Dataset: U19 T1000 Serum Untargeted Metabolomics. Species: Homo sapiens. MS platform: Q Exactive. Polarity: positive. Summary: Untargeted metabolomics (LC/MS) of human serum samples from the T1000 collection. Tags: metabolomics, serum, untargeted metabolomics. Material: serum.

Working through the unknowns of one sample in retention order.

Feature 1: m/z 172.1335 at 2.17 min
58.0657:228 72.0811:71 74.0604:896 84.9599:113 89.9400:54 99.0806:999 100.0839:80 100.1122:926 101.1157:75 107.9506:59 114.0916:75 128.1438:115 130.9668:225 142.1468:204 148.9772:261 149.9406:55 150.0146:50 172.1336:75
Likely formula C9H17NO2 ([M+H]+, ion C9H18NO2+). Confidence 0.86.
Peaks:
  58.0657 C3H8N+
  72.0811 C4H10N+
  74.0604 C3H8NO+
  99.0806 C6H11O+
  100.1122 C6H14N+
  114.0916 C6H12NO+
  128.1438 C8H18N+
  172.1336 precursor

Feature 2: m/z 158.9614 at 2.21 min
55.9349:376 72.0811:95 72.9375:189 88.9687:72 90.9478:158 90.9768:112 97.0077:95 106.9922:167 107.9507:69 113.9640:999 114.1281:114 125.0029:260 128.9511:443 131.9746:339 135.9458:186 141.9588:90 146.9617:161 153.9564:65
Reads as inorganic or metal-containing ion. Confidence 0.80.

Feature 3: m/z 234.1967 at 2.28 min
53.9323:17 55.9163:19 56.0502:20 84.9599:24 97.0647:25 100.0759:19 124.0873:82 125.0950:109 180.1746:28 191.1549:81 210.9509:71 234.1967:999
Likely formula C14H23N3 ([M+H]+, ion C14H24N3+). This scan alone may not settle the call. Confidence 0.75.
Peaks:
  56.0502 C3H6N+
  124.0873 C6H10N3+
  180.1746 C12H22N+
  191.1549 C12H19N2+
  234.1967 precursor

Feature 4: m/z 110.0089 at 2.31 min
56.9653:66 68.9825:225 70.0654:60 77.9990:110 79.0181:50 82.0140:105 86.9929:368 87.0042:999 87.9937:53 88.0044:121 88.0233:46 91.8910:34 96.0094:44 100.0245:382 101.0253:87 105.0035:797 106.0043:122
Probably not a sample metabolite as such: magnesium adduct ion, MgC3H4NO2+. Confidence 0.96.

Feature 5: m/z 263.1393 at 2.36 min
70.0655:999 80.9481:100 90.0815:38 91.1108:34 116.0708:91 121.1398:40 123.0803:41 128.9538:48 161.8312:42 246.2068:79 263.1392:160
[M+H]+ of C14H18N2O3; probably Prolylyphenylalanine, O=C(O)C(Cc1ccccc1)NC(=O)C1CCCN1 or a near isomer. Likely class: Carboxylic acids and derivatives. Confidence 0.73.
Peaks:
  70.0655 C4H8N+
  116.0708 C5H10NO2+
  123.0803 C8H11O+
  263.1392 precursor
Possible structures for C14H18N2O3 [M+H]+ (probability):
  Prolylyphenylalanine, O=C(O)C(Cc1ccccc1)NC(=O)C1CCCN1 (73%)
  not listed (27%)

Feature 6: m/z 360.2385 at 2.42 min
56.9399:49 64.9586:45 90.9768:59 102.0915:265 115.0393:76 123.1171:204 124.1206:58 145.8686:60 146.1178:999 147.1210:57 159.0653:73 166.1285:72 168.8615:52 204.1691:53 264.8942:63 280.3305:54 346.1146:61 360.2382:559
Likely formula C18H33NO6 ([M+H]+, ion C18H34NO6+). This scan alone may not settle the call. Confidence 0.92.
Peaks:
  102.0915 C5H12NO+
  115.0393 C5H7O3+
  123.1171 C9H15+
  146.1178 C7H16NO2+
  159.0653 C7H11O4+
  360.2382 precursor

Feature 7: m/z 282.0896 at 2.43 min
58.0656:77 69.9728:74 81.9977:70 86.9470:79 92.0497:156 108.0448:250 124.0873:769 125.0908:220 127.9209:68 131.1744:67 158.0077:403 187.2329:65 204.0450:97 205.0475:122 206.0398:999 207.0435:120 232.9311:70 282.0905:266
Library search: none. No formula scored well. By mass alone: 124.0873 C6H10N3+, 108.0448 C6H6NO+, 92.0497 C6H6N+, 58.0656 C3H8N+.

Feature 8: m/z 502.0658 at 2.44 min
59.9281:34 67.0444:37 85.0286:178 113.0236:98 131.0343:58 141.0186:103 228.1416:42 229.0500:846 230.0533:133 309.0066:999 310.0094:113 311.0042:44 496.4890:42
Ion formula probably C19H20NO13S+. Confidence 0.79.
Peaks:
  85.0286 C4H5O2+
  113.0236 C5H5O3+
  131.0343 C5H7O4+
  141.0186 C6H5O4+
  229.0500 C13H9O4+
  309.0066 C13H9O7S+
  311.0042 C12H7O10+

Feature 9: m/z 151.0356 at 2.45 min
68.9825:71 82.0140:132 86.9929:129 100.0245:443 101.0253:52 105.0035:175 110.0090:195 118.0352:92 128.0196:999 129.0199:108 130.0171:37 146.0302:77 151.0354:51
Probably not a sample metabolite as such: magnesium adduct ion, MgC5H7N2O2+. Confidence 0.79.

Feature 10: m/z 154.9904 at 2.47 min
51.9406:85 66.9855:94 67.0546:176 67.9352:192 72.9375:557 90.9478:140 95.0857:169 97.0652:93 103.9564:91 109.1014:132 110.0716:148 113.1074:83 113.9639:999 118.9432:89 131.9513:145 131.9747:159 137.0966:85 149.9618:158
Probably not a sample metabolite as such: iron adduct ion, FeC4H7N2O+. Confidence 0.94.

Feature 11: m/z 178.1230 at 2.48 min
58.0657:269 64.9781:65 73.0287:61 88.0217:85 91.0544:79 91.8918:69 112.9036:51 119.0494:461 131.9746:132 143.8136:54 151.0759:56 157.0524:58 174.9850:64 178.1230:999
Likely formula C11H15NO ([M+H]+, ion C11H16NO+). This scan alone may not settle the call. Confidence 0.86.
Peaks:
  58.0657 C3H8N+
  91.0544 C7H7+
  119.0494 C8H7O+
  178.1230 precursor

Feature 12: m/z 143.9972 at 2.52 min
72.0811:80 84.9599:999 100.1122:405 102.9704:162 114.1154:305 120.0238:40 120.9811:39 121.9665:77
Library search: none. No formula scored well.

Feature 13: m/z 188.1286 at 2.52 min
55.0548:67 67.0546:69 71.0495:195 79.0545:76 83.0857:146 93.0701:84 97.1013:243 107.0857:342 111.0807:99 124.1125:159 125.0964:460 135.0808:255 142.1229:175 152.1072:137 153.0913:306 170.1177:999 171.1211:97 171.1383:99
Tentatively 9-amino-9-oxononanoic acid, NC(=O)CCCCCCCC(=O)O (C9H17NO3, [M+H]+). Likely class: Fatty Acyls. Confidence 0.51.
Peaks:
  55.0548 C4H7+
  67.0546 C5H7+
  71.0495 C4H7O+
  79.0545 C6H7+
  83.0857 C6H11+
  93.0701 C7H9+
  97.1013 C7H13+
  107.0857 C8H11+
  111.0807 C7H11O+
  124.1125 C8H14N+
  125.0964 C8H13O+
  135.0808 C9H11O+
  142.1229 C8H16NO+
  152.1072 C9H14NO+
  153.0913 C9H13O2+
  170.1177 C9H16NO2+
Possible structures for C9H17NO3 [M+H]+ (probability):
  9-amino-9-oxononanoic acid, NC(=O)CCCCCCCC(=O)O (51%)
  8-amino-7-oxononanoic acid, CC(N)C(=O)CCCCCC(=O)O (7%)
  8-amino-2-methyl-8-oxooctanoic acid, CC(CCCCCC(N)=O)C(=O)O (5%)
  not listed (37%)

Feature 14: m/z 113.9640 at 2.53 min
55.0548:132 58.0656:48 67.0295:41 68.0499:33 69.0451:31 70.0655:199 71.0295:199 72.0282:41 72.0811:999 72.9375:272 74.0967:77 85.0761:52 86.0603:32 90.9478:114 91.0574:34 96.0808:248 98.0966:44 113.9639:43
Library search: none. No formula scored well.

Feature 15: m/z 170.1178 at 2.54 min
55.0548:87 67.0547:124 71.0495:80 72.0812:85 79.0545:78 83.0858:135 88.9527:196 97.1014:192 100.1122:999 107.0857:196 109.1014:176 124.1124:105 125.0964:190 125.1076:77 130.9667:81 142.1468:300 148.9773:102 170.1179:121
Likely formula C9H15NO2 ([M+H]+, ion C9H16NO2+). Confidence 0.81.
Peaks:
  55.0548 C4H7+
  67.0547 C5H7+
  71.0495 C4H7O+
  72.0812 C4H10N+
  79.0545 C6H7+
  83.0858 C6H11+
  97.1014 C7H13+
  100.1122 C6H14N+
  107.0857 C8H11+
  109.1014 C8H13+
  124.1124 C8H14N+
  125.0964 C8H13O+
  170.1179 precursor

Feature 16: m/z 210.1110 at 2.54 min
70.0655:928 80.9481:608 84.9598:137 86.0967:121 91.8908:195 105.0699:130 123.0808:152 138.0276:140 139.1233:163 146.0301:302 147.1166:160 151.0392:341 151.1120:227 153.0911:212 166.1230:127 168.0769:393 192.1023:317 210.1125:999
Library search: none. No formula scored well. By mass alone: 168.0769 C7H10N3O2+, 166.1230 C10H16NO+, 151.1120 C10H15O+, 147.1166 C11H15+, 123.0808 C8H11O+, 105.0699 C8H9+, 86.0967 C5H12N+, 70.0655 C4H8N+. Often a marker: 70.0655 (proline immonium); isomers are possible.

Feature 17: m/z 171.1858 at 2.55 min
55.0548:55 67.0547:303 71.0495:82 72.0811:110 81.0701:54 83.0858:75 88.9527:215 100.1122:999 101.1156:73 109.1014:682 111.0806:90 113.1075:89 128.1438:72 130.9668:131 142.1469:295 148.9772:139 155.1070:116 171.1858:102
Likely formula C10H22N2 ([M+H]+, ion C10H23N2+). Confidence 0.86.
Peaks:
  55.0548 C4H7+
  67.0547 C5H7+
  72.0811 C4H10N+
  81.0701 C6H9+
  83.0858 C6H11+
  100.1122 C6H14N+
  113.1075 C6H13N2+
  128.1438 C8H18N+
  171.1858 precursor

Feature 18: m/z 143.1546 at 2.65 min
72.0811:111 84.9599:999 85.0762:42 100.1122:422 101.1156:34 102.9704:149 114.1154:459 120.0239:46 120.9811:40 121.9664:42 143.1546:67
Likely formula C8H18N2 ([M+H]+, ion C8H19N2+). Some main peaks are unassigned, so the spectrum may be mixed.

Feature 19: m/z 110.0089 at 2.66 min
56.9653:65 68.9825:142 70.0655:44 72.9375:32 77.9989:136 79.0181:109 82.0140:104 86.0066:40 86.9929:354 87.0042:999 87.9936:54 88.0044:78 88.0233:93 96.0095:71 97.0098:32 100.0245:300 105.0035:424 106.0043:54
Probably not a sample metabolite as such: magnesium adduct ion, MgC3H4NO2+. Confidence 0.94.

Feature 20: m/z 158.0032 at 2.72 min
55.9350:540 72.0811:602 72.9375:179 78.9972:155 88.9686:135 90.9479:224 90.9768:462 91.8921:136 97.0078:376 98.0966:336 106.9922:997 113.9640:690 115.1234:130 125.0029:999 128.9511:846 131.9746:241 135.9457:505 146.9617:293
Reads as inorganic or metal-containing ion. This scan alone may not settle the call. Confidence 0.78.

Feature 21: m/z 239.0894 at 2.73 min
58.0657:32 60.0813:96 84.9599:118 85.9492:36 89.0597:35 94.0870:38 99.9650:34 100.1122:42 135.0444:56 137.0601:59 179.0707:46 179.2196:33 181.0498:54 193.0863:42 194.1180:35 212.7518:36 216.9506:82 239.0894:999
The ion is C10H16NaO5+. Another ion of the same compound would help confirm this.

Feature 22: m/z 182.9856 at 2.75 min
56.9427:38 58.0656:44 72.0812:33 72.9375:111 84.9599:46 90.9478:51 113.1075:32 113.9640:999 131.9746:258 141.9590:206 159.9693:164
Reads as inorganic or metal-containing ion. Confidence 0.80.

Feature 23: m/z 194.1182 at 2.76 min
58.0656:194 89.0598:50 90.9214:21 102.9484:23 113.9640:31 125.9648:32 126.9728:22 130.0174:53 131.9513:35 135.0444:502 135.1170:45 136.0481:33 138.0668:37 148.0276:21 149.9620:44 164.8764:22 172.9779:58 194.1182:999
Ion formula probably C11H16NO2+. Confidence 0.62.
Peaks:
  58.0656 C3H8N+
  135.0444 C8H7O2+
  135.1170 C10H15+
  194.1182 precursor
Possible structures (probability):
  (3-carboxyphenyl)methyl-trimethylazanium, C[N+](C)(C)Cc1cccc(C(=O)O)c1 as [M]+ (34%)
  (4-carboxyphenyl)methyl-trimethylazanium, C[N+](C)(C)Cc1ccc(C(=O)O)cc1 as [M]+ (12%)
  1,3-Benzodioxolylbutanamine, CCC(N)Cc1ccc2c(c1)OCO2 as [M+H]+ (5%)
  not listed (49%)

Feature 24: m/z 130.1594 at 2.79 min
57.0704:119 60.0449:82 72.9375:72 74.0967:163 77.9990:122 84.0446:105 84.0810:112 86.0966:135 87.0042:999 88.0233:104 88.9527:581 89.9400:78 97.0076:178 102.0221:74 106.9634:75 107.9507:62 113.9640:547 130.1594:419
Ion formula probably C8H20N+. This scan alone may not settle the call. Some main peaks are unassigned, so the spectrum may be mixed.

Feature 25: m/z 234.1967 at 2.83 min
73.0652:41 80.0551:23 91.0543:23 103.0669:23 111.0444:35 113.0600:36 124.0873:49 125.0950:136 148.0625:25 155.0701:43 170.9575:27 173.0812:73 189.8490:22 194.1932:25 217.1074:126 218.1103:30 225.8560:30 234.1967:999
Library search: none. No formula scored well. By mass alone: 124.0873 C6H10N3+, 91.0543 C7H7+. Often a marker: 91.0543 (benzyl or tropylium); isomers are possible.
